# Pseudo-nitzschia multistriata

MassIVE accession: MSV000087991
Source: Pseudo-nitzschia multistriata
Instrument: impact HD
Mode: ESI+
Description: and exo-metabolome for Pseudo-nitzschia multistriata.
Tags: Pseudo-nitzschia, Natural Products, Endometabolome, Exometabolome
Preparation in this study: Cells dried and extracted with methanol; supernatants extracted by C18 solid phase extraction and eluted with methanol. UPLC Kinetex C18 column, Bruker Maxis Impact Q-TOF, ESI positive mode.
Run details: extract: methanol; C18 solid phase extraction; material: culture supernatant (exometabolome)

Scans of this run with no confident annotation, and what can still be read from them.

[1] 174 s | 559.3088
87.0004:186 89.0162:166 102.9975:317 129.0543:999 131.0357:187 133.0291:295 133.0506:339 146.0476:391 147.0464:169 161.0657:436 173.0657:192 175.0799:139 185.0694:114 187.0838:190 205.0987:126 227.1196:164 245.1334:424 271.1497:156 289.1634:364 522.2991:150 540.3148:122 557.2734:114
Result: Low-mass fragments fit 133.0506 C6H5N4+, 129.0543 C6H9O3+. No confident formula. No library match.

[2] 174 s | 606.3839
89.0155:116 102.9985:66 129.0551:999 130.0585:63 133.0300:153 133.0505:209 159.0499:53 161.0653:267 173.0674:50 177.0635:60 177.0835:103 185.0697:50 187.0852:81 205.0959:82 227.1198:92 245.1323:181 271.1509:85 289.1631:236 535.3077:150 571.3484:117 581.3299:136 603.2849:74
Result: Low-mass fragments fit 133.0505 C6H5N4+, 129.0551 C6H9O3+. No confident formula. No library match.

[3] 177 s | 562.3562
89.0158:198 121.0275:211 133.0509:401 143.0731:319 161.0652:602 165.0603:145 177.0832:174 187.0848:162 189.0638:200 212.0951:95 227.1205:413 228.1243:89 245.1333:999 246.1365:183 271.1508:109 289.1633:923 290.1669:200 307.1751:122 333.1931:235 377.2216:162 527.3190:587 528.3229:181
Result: Neutral losses: H2O + NH3 to 527.3190. Low-mass fragments fit 133.0509 C6H5N4+. No confident formula. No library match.
